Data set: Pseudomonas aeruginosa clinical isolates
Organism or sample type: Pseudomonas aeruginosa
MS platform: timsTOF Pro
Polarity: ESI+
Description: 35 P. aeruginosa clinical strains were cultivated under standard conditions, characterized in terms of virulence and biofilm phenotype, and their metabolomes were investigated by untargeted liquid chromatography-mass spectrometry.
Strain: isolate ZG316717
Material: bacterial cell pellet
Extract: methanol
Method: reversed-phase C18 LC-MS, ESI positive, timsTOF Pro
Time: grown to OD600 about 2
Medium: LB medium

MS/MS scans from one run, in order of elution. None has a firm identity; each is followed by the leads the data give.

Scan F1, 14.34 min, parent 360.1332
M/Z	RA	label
130.050	71	C5H8NO3+
140.049	523	C10H6N+
167.060	999	C11H7N2+
168.064	216
169.074	109	C8H11NO3+•
185.071	210	C11H9N2O+
195.055	254	C12H7N2O+
213.064	170
314.128	346	C20H16N3O+ (CH2O2 lost)
315.133	81
-> Tentatively O=C(NC(Cc1ccccc1)C(=O)O)c1nccc2c1[nH]c1ccccc12 (C21H17N3O3, [M+H]+). Likely class: Carboxylic acids and derivatives.
Ranked candidates for C21H17N3O3 [M+H]+: O=C(NC(Cc1ccccc1)C(=O)O)c1nccc2c1[nH]c1ccccc12: 0.63 | O=C(NC(Cc1ccccc1)C(=O)O)c1cc2c(cn1)[nH]c1ccccc12: 0.06 | not listed: 0.31

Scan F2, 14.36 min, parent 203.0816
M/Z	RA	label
54.033	47	C3H4N+
77.038	67	C6H5+ phenyl
105.045	57	C6H5N2+ (C5H6O2 lost)
115.057	59
119.063	38
130.066	59	C9H8N+ (C2H3NO2 lost)
155.061	80	C10H7N2+ (CH4O2 lost)
185.071	999	C11H9N2O+ (H2O lost)
186.076	94
203.081	787	C11H11N2O2+ precursor
-> [M+H]+ of C11H10N2O2, probably Vasicinone, O=c1c2ccccc2nc2n1CCC2O. Likely class: Diazanaphthalenes. A better scan would help confirm this.
Ranked candidates for C11H10N2O2 [M+H]+: Vasicinone, O=c1c2ccccc2nc2n1CCC2O: 0.81 | not listed: 0.19

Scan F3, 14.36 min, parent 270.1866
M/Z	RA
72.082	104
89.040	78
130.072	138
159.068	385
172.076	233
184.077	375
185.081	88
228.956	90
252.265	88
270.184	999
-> Unassigned.

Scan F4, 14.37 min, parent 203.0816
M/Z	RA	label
82.028	84	C4H4NO+
102.052	52
103.056	67
104.049	51	C7H6N+ (C4H5NO2 lost)
115.056	84
130.063	62
157.076	78	C10H9N2+ (CH2O2 lost)
185.071	999	C11H9N2O+ (H2O lost)
186.074	140
203.082	436	C11H11N2O2+ precursor
-> [M+H]+ of C11H10N2O2, probably Vasicinone, O=c1c2ccccc2nc2n1CCC2O. Likely class: Diazanaphthalenes. A better scan would help confirm this.
Ranked candidates for C11H10N2O2 [M+H]+: Vasicinone, O=c1c2ccccc2nc2n1CCC2O: 0.82 | not listed: 0.18

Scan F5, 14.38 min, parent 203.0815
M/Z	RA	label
77.038	179
82.030	113
105.044	191	C6H5N2+ (C5H6O2 lost)
130.038	113
130.065	113	C9H8N+ (C2H3NO2 lost)
131.067	100
184.062	122
185.072	999	C11H9N2O+ (H2O lost)
186.072	113
203.080	529	C11H11N2O2+ precursor
-> [M+H]+ of C11H10N2O2, probably Vasicinone, O=c1c2ccccc2nc2n1CCC2O. Likely class: Diazanaphthalenes. A better scan would help confirm this.
Ranked candidates for C11H10N2O2 [M+H]+: Vasicinone, O=c1c2ccccc2nc2n1CCC2O: 0.81 | not listed: 0.19

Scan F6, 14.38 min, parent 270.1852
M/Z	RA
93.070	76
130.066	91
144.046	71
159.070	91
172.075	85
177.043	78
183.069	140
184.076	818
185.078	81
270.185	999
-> Formula candidates: C18H24NO+ (30% of fragment height). If right, neutral C18H23NO, [M+H]+. Under C18H24NO+: main product ions: 184.076 C12H10NO+, 93.070 C7H9+.

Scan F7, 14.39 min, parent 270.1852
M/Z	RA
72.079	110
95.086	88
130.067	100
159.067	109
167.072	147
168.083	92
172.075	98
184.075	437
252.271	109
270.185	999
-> Low-mass fragments fit 95.086 C7H11+.

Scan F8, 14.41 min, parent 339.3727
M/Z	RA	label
45.014	89
55.053	94	C4H7+
59.050	84
69.070	87	C5H9+
72.080	999	C4H10N+
86.095	117
99.048	99
152.056	89
295.321	87
322.345	642	C22H44N+ (NH3 lost)
-> Likely N'-[(Z)-octadec-9-enyl]butane-1,4-diamine, CCCCCCCCC=CCCCCCCCCNCCCCN or a close isomer (C22H46N2, [M+H]+). Likely class: Organonitrogen compounds. A better scan would help confirm this.
Ranked candidates for C22H46N2 [M+H]+: N'-[(Z)-octadec-9-enyl]butane-1,4-diamine, CCCCCCCCC=CCCCCCCCCNCCCCN: 0.72 | not listed: 0.28

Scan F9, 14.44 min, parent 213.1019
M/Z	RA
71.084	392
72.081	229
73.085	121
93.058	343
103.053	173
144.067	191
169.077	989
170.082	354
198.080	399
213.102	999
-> Likely formula C13H12N2O ([M+H]+, ion C13H13N2O+).

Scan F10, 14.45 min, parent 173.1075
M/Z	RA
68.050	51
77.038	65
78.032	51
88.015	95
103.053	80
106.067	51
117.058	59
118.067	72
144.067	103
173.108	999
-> Tentative composition C11H13N2+.

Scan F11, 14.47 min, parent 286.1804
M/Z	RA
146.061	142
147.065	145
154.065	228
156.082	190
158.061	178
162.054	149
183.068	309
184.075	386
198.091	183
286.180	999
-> Formula candidates: C18H24NO2+ (51% of fragment height). If right, neutral C18H23NO2, [M+H]+. Under C18H24NO2+: main product ions: 198.091 C13H12NO+, 184.075 C12H10NO+, 162.054 C9H8NO2+, 158.061 C10H8NO+, 154.065 C11H8N+, 146.061 C9H8NO+.

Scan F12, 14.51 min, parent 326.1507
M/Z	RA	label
72.081	999	C4H10N+
80.973	305
86.097	382	C5H12N+
98.984	687
140.050	567	C10H6N+
167.061	999	C11H7N2+
280.145	494	C17H18N3O+ (CH2O2 lost)
308.294	347
309.295	448
310.351	340
-> Likely formula C18H19N3O3 ([M+H]+, ion C18H20N3O3+). A better scan would help confirm this.

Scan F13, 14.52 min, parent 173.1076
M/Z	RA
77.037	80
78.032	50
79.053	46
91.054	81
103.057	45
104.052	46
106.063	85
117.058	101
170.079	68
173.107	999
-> The ion is C11H13N2+. A better scan would help confirm this.

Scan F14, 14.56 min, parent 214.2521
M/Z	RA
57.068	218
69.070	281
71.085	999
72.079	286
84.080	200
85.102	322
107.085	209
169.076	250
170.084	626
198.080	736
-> Tentative composition C14H32N+.

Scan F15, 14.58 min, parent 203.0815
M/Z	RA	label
103.057	51
130.064	90
143.074	49
155.061	70	C10H7N2+ (CH4O2 lost)
156.071	66
157.051	55
157.075	63	C10H9N2+ (CH2O2 lost)
185.072	999	C11H9N2O+ (H2O lost)
186.075	121
203.082	311	C11H11N2O2+ precursor
-> [M+H]+ of C11H10N2O2, probably Vasicinone, O=c1c2ccccc2nc2n1CCC2O. A better scan would help confirm this.
Ranked candidates for C11H10N2O2 [M+H]+: Vasicinone, O=c1c2ccccc2nc2n1CCC2O: 0.83 | not listed: 0.17

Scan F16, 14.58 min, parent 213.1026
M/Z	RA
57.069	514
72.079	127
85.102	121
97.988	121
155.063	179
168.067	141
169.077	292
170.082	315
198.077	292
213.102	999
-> The ion is C13H13N2O+.

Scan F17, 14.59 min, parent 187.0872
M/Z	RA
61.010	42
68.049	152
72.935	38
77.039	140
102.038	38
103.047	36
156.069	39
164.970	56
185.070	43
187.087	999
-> Tentative composition C11H11N2O+. A better scan would help confirm this.

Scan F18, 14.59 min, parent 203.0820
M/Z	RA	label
67.053	104
102.046	93
116.045	71
128.051	73
130.067	191
148.114	83
155.062	177
185.071	999	C11H9N2O+ (H2O lost)
186.075	144
203.080	349	C11H11N2O2+ precursor
-> [M+H]+ of C11H10N2O2, probably Vasicinone, O=c1c2ccccc2nc2n1CCC2O. Likely class: Diazanaphthalenes. A better scan would help confirm this.
Ranked candidates for C11H10N2O2 [M+H]+: Vasicinone, O=c1c2ccccc2nc2n1CCC2O: 0.83 | not listed: 0.17

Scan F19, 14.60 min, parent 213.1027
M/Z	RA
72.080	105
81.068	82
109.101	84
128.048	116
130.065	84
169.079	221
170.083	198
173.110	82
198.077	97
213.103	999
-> The ion is C13H13N2O+.

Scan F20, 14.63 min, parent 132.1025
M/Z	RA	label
69.069	210
86.096	999	C5H12N+ (CH2O2 lost)
87.102	125
88.013	89
90.986	95
132.101	79	C6H14NO2+ precursor
-> [M+H]+ of C6H13NO2; a weak lead is Leucine, CC(C)CC(N)C(=O)O or something close to it. Likely class: Carboxylic acids and derivatives. A better scan would help confirm this.
Ranked candidates for C6H13NO2 [M+H]+: Leucine, CC(C)CC(N)C(=O)O: 0.53 | Isoleucine, CCC(C)C(N)C(=O)O: 0.10 | not listed: 0.37

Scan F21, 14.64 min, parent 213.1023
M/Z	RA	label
57.069	127
70.066	98	C4H8N+
85.100	106
125.988	101
143.108	101
144.083	194
169.077	510	C11H9N2+ (C2H4O lost)
170.084	251	C11H10N2+•
198.079	246	C12H10N2O+•
213.102	999	C13H13N2O+ precursor
-> [M+H]+ of C13H12N2O; a weak lead is Harmine, COc1ccc2c(c1)[nH]c1c(C)nccc12 or something close to it. A better scan would help confirm this.
Ranked candidates for C13H12N2O [M+H]+: Harmine, COc1ccc2c(c1)[nH]c1c(C)nccc12: 0.26 | 6-Methoxyharman, COc1ccc2[nH]c3c(C)nccc3c2c1: 0.17 | not listed: 0.57

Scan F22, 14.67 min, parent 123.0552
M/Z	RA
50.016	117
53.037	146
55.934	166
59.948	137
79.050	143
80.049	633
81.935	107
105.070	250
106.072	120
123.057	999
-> Tentatively Nicotinamide, NC(=O)c1cccnc1 (C6H6N2O, [M+H]+).

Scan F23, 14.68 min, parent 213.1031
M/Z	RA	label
61.010	135
96.082	126
98.061	93	C5H8NO+
141.058	105	C10H7N+•
142.067	150
155.064	156
169.076	771	C11H9N2+ (C2H4O lost)
170.085	357
198.080	369	C12H10N2O+•
213.101	999	C13H13N2O+ precursor
-> Likely formula C13H12N2O ([M+H]+, ion C13H13N2O+). A better scan would help confirm this.
Ranked candidates for C13H12N2O [M+H]+: Harmine, COc1ccc2c(c1)[nH]c1c(C)nccc12: 0.35 | 6-Methoxyharman, COc1ccc2[nH]c3c(C)nccc3c2c1: 0.07 | not listed: 0.58

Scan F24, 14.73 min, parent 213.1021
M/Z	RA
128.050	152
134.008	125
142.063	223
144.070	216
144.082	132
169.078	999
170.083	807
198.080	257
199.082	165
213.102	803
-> The ion is C13H13N2O+. A better scan would help confirm this.

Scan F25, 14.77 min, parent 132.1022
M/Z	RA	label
55.018	60	C3H3O+ (C3H11NO lost)
62.981	55
68.935	57
69.068	162
86.096	999	C5H12N+ (CH2O2 lost)
87.094	47
88.013	58
114.092	63	C6H12NO+ (H2O lost)
-> [M+H]+ of C6H13NO2; a weak lead is Isoleucine, CCC(C)C(N)C(=O)O or something close to it.
Ranked candidates for C6H13NO2 [M+H]+: Isoleucine, CCC(C)C(N)C(=O)O: 0.26 | Leucine, CC(C)CC(N)C(=O)O: 0.09 | Norleucine, CCCCC(N)C(=O)O: 0.03 | not listed: 0.62

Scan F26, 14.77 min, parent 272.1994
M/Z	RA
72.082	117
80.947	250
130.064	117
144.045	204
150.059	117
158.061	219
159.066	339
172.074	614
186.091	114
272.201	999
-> The ion is C18H26NO+. A better scan would help confirm this.

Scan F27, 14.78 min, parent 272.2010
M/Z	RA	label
57.068	67
72.079	60
130.067	149
144.045	81	C9H6NO+
158.076	82
159.069	518	C10H9NO+•
172.076	709	C11H10NO+
173.084	90	C11H11NO+•
186.099	63
272.200	999	C18H26NO+ precursor
-> Likely formula C18H25NO ([M+H]+, ion C18H26NO+). A better scan would help confirm this.
Ranked candidates for C18H25NO [M+H]+: 2-Nonylquinolin-4(1h)-One, CCCCCCCCCc1cc(=O)c2ccccc2[nH]1: 0.18 | not listed: 0.82

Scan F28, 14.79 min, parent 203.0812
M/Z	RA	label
75.021	150
83.059	79
92.049	93	C6H6N+
129.058	103	C9H7N+•
130.064	158
133.104	77
184.062	99
185.071	999	C11H9N2O+ (H2O lost)
186.075	198
203.082	402	C11H11N2O2+ precursor
-> Tentatively Vasicinone, O=c1c2ccccc2nc2n1CCC2O (C11H10N2O2, [M+H]+). Likely class: Diazanaphthalenes.
Ranked candidates for C11H10N2O2 [M+H]+: Vasicinone, O=c1c2ccccc2nc2n1CCC2O: 0.58 | not listed: 0.42

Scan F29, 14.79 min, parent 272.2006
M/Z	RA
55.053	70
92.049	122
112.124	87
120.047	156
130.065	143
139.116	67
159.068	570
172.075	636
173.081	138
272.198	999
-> Formula candidates: C18H26NO+ (56% of fragment height). If right, neutral C18H25NO, [M+H]+. Under C18H26NO+: assigned ions: 172.075 C11H10NO+, 130.065 C9H8N+, 92.049 C6H6N+.

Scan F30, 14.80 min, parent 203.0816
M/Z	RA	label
82.028	109
103.054	69	C8H7+
129.056	42
130.067	59
140.049	65	C10H6N+ (CH5NO2 lost)
162.975	43
182.163	42
185.071	999	C11H9N2O+ (H2O lost)
186.076	108
203.082	212	C11H11N2O2+ precursor
-> Tentatively Vasicinone, O=c1c2ccccc2nc2n1CCC2O (C11H10N2O2, [M+H]+). A better scan would help confirm this.
Ranked candidates for C11H10N2O2 [M+H]+: Vasicinone, O=c1c2ccccc2nc2n1CCC2O: 0.54 | not listed: 0.46
